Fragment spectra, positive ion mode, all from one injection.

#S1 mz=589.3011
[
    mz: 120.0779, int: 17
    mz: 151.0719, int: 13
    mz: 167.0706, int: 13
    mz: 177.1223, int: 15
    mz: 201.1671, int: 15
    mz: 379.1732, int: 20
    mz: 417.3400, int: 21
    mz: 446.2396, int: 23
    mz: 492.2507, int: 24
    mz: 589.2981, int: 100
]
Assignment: Unknown. It comes off at 5.8 min.

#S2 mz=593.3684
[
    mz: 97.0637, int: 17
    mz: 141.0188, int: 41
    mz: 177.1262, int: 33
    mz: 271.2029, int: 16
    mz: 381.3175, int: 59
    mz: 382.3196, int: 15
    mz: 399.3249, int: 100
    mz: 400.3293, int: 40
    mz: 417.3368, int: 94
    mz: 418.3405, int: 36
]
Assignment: The ion is C33H53O9+. A better scan would help confirm this. It comes off at 5.8 min.
Assigned peaks: 417.3368 C27H45O3+ (loss of C6H8O6) | 399.3249 C27H43O2+ (loss of C6H10O7) | 141.0188 C6H5O4+

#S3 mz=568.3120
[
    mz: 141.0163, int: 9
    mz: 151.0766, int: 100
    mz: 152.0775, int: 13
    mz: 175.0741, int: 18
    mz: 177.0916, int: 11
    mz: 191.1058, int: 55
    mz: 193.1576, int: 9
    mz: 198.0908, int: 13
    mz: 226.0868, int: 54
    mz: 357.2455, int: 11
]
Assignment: The ion is C29H46NO10+. A better scan would help confirm this. It comes off at 5.8 min.
Assigned peaks: 357.2455 C26H31N+• | 226.0868 C14H12NO2+ | 198.0908 C13H12NO+ | 193.1576 C13H21O+ | 191.1058 C12H15O2+ | 177.0916 C11H13O2+

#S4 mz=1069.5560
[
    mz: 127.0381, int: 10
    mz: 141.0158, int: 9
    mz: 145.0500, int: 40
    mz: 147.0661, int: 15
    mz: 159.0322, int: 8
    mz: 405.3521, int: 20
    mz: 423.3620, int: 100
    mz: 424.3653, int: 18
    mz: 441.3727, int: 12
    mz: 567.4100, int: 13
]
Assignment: Likely Soyasaponin bg, CC1=C(O)C(=O)CC(OC2CC(C)(C)CC3C4=CCC5C6(C)CCC(OC7OC(C(=O)O)C(O)C(O)C7OC7OC(CO)C(O)C(O)C7OC7OC(C)C(O)C(O)C7O)C(C)(CO)C6CCC5(C)C4(C)CCC23C)O1 or a close isomer (C54H84O21, [M+H]+). A better scan would help confirm this. It comes off at 5.7 min.
Assigned peaks: 441.3727 C30H49O2+ | 423.3620 C30H47O+ | 405.3521 C30H45+ | 147.0661 C6H11O4+ | 145.0500 C6H9O4+ | 127.0381 C6H7O3+
Chance of each structure for C54H84O21 [M+H]+: 0.79 Soyasaponin bg, CC1=C(O)C(=O)CC(OC2CC(C)(C)CC3C4=CCC5C6(C)CCC(OC7OC(C(=O)O)C(O)C(O)C7OC7OC(CO)C(O)C(O)C7OC7OC(C)C(O)C(O)C7O)C(C)(CO)C6CCC5(C)C4(C)CCC23C)O1 | 0.21 not listed

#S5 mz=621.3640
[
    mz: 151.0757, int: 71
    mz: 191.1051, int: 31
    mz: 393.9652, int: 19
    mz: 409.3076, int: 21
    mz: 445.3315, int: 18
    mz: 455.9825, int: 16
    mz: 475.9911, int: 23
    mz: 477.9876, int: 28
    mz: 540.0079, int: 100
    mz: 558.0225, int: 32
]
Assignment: The ion is C34H53O10+. Some main peaks are unassigned, so the spectrum may be mixed. It comes off at 6.0 min.

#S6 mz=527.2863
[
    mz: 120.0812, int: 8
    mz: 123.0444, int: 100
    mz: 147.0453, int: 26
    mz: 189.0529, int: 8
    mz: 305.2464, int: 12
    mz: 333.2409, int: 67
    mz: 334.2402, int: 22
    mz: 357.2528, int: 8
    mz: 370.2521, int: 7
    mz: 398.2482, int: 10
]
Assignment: Small ions: 123.0444 C7H7O2+, 120.0812 C8H10N+. It comes off at 5.8 min.

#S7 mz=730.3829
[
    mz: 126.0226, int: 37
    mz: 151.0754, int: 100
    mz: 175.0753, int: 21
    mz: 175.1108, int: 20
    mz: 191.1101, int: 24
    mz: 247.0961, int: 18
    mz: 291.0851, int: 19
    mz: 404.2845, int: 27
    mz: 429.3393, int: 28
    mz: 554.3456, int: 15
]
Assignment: Ion formula probably C36H60NO12S+. It comes off at 5.9 min.
Assigned peaks: 554.3456 C33H48NO6+ (loss of C3H12O6S) | 429.3393 C25H49O3S+ | 404.2845 C21H42NO4S+ | 247.0961 C14H15O4+ | 191.1101 C9H19O2S+ | 175.1108 C12H15O+ | 175.0753 C11H11O2+ | 151.0754 C9H11O2+ | 126.0226 C2H8NO3S+
Chance of each structure for C36H59NO12S [M+H]+: 0.17 Cc1c(OC2OC(C(=O)O)C(O)C(O)C2O)cc2c(c1C)OC(C)(CCCC(C)CCCC(C)CCCC(C)C(=O)NCCS(=O)(=O)O)CC2 (in silico) | 0.83 not listed

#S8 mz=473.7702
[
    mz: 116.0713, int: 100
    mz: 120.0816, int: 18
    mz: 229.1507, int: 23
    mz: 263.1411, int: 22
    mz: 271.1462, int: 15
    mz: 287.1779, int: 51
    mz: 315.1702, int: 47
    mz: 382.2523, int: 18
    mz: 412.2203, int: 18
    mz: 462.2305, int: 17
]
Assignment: Small ions: 120.0816 C8H10N+, 116.0713 C5H10NO2+. It comes off at 5.9 min.

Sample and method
Source: Mus musculus
MS platform: maXis
Preparation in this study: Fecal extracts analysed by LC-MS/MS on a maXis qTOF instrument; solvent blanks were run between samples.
Material: feces
Time: 48 hours
Method: maXis qTOF, LC-MS/MS
Treatment: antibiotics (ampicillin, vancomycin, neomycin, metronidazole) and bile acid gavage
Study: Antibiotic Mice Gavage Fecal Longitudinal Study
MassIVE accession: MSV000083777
